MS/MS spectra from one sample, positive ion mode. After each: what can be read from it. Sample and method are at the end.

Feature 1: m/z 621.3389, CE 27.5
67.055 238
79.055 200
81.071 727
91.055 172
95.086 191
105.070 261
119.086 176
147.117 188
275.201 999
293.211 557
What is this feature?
Likely formula C32H45NO10 ([M+NH4]+, ion C32H49N2O10+). Estimated probability 0.83.

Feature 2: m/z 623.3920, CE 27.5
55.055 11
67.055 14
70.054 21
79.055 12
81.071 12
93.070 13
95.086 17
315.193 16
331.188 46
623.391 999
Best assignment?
Small ions: 95.086 C7H11+, 93.070 C7H9+, 81.071 C6H9+, 79.055 C6H7+.

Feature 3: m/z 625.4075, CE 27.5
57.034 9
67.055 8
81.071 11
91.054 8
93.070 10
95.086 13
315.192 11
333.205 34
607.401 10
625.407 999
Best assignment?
Best ion formula, uncertain: C36H58NaO7+. Estimated probability 0.70.

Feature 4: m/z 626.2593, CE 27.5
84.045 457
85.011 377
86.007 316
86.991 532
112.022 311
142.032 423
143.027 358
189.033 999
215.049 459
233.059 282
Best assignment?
Small ions: 84.045 C4H6NO+.

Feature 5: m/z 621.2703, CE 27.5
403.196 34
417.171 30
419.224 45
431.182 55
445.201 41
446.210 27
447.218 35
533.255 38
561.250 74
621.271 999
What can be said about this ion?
Mass differences fit C2H4O2 to 561.250. Best ion formula, uncertain: C36H37N4O6+. Estimated probability 0.63.

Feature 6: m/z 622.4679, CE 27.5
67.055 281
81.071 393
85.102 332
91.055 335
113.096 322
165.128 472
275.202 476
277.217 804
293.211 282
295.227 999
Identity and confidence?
Likely formula C36H60O7 ([M+NH4]+, ion C36H64NO7+). Estimated probability 0.82.

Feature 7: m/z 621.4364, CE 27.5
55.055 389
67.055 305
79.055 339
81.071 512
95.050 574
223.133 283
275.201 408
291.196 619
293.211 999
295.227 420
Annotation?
Best ion formula, uncertain: C36H61O8+. Estimated probability 0.88.

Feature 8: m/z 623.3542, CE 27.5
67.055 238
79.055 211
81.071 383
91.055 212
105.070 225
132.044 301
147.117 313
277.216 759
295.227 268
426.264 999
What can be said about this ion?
Small ions: 147.117 C11H15+, 105.070 C8H9+, 91.055 C7H7+, 81.071 C6H9+, 79.055 C6H7+. Ranked ion formulas (unconfirmed): C32H51N2O10+ (87% of fragment height).

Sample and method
Study organism: Macadamia ternifolia
Instrument: Q Exactive
Project: Reference metabolome of Macadamia ternifolia, several tissues, redundant spectra removed
